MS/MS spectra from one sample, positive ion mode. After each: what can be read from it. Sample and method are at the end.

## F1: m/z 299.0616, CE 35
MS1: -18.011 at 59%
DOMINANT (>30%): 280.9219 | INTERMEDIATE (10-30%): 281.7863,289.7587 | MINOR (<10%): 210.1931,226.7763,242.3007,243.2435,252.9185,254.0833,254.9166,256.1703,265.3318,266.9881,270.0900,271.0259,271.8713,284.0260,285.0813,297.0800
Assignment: Ion formula probably C12H16N2O3PS+. Much of the strong signal is not assigned to this ion. RT 105.7 min.

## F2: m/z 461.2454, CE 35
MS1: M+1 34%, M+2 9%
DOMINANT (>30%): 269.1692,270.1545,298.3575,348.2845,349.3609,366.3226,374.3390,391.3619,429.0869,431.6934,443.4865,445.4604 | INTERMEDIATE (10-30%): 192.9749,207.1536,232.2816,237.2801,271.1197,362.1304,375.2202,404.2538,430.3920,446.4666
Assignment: Ion formula probably C28H38KO3+. This ion alone may not settle the call. Much of the strong signal is not assigned to this ion. RT 104.2 min.

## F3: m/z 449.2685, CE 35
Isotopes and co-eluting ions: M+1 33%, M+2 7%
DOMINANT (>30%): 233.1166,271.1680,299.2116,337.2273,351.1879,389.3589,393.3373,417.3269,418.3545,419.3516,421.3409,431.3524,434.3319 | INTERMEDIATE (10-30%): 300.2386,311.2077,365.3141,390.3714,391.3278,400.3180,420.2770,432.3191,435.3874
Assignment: Ion formula probably C29H37O4+. Much of the strong signal is not assigned to this ion. RT 100.7 min.

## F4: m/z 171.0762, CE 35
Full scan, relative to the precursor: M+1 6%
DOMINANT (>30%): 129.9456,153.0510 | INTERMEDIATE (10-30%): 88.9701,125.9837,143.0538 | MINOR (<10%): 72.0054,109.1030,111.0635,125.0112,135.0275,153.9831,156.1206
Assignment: Ion formula probably C7H11N2O3+. A better scan would help confirm this. Much of the strong signal is not assigned to this ion. RT 57.6 min.

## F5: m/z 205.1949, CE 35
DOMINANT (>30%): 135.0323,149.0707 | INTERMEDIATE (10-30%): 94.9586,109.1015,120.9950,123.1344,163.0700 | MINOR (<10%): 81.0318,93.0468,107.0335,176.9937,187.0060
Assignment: Fragments with one fitting formula: 109.1015 C8H13+. Formula: undetermined. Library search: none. RT 95.7 min.

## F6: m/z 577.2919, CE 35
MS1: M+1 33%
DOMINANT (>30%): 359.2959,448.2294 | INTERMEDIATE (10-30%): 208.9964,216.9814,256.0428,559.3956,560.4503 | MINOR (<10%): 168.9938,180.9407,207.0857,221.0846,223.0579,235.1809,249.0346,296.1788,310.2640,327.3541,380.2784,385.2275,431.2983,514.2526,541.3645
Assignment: Tentative formulas, best first: C28H46N2NaO7S+ (79% of fragment height). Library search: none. RT 68.5 min.

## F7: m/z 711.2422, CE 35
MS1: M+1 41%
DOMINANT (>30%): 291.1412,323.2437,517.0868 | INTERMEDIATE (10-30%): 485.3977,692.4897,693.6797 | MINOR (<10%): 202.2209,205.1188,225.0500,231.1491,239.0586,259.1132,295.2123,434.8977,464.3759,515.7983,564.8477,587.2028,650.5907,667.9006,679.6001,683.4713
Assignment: Tentative formulas, best first: C26H44N2NaO19+ (53% of fragment height). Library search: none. RT 75.6 min.

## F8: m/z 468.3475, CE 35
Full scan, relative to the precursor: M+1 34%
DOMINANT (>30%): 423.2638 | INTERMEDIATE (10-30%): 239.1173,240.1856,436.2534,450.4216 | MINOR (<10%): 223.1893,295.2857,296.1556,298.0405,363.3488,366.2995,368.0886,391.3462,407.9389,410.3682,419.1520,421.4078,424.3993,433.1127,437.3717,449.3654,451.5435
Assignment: Ion formula probably C30H46NO3+. A better scan would help confirm this. Much of the strong signal is not assigned to this ion. RT 104.4 min.

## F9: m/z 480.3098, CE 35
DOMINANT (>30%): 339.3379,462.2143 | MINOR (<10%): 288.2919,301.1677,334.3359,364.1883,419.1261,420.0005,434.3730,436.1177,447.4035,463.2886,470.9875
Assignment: Ion formula probably C23H47NO7P+. A better scan would help confirm this. Much of the strong signal is not assigned to this ion. RT 86.5 min.

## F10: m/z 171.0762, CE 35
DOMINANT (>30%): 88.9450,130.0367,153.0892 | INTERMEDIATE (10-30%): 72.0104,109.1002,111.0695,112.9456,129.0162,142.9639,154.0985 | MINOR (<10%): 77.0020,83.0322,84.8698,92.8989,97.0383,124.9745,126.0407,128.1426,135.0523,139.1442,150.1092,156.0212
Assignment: Ion formula probably C7H11N2O3+. Much of the strong signal is not assigned to this ion. RT 69.2 min.

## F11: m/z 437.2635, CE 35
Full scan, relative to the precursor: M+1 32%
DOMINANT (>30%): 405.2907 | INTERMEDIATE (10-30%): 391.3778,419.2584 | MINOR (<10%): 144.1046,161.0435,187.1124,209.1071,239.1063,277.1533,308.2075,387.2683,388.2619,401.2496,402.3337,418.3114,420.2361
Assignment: Tentative formulas, best first: C27H37N2OS+ (34% of fragment height). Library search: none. RT 80.5 min.

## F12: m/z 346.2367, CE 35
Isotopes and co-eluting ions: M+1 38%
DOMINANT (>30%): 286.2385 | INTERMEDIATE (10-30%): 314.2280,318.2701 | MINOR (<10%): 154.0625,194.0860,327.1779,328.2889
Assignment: Tentative formulas, best first: C21H32NO3+ (38% of fragment height). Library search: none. RT 94.0 min.

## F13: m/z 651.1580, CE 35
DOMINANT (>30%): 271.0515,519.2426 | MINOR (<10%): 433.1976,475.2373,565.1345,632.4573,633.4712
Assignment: Tentative formulas, best first: C32H38BrClN2NaO4+ (66% of fragment height). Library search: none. RT 90.8 min.

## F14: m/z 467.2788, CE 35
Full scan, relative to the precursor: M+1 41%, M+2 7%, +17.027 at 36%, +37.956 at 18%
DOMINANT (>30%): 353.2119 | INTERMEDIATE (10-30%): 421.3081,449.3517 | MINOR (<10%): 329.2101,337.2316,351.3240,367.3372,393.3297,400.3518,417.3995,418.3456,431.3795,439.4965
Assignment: Ion formula probably C29H39O5+. Confidence 0.55. RT 100.4 min.
Peaks:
353.2119 C23H29O3+ (loss of C6H10O2)

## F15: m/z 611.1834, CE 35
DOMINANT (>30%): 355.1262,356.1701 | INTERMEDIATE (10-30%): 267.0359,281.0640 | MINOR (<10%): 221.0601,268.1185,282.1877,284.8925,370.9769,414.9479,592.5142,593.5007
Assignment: Formula: undetermined. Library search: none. RT 96.9 min.

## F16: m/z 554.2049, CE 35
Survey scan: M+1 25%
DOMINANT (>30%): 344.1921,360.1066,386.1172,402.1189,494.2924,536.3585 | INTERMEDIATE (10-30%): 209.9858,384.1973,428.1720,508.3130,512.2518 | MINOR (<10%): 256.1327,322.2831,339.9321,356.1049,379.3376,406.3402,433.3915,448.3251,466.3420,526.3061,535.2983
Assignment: Tentative formulas, best first: C26H36NO10S+ (53% of fragment height). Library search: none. RT 80.9 min.

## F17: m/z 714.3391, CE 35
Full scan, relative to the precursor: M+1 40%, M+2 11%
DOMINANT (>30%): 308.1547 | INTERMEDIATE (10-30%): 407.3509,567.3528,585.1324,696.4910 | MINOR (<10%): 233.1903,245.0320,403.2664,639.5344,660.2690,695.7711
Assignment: Tentative formulas, best first: C32H57KN3O10S+ (60% of fragment height). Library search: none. RT 68.6 min.

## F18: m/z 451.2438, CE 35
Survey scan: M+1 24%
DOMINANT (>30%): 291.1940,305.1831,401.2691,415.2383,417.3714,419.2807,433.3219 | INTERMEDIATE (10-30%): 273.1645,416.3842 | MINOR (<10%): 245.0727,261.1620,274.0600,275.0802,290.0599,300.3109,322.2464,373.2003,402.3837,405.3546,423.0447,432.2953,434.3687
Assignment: Ion formula probably C23H35N2O7+. Much of the strong signal is not assigned to this ion. RT 65.9 min.

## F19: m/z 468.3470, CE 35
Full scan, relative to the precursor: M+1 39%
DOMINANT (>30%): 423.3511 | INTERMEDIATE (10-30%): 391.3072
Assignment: Tentative formulas, best first: C30H46NO3+ (76% of fragment height). If right, neutral C30H45NO3, [M+H]+. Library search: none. RT 103.2 min.

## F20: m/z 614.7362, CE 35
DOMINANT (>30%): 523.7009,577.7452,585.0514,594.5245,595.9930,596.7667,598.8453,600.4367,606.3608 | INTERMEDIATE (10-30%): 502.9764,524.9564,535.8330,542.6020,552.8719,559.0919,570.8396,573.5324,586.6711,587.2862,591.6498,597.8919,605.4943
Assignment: Likely inorganic or metal-containing ion. Confidence 0.65. RT 105.3 min.

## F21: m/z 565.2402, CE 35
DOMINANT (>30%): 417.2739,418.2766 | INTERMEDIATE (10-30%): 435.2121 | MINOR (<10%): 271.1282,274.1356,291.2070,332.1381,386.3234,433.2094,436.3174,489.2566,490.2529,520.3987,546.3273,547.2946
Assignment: Tentative formulas, best first: C28H41N2O6S2+ (74% of fragment height). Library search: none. RT 65.5 min.

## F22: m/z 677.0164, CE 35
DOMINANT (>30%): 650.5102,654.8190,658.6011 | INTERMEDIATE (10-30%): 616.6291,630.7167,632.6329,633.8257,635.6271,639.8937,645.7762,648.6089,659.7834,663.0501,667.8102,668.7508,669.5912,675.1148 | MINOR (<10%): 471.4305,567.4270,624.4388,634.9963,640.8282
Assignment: Likely inorganic or metal-containing ion. Confidence 0.65. RT 105.6 min.

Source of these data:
Listed for the study as a whole: Petroselinum crispum, blank sample
Mass spectrometer: LTQ-FT (Thermo Fisher Scientific)
Run details: tissue: root; treatment: cultivation shelf grown; organism: Petroselinum crispum; cultivar: Paramount
Project: LC-MS analysis of parsley
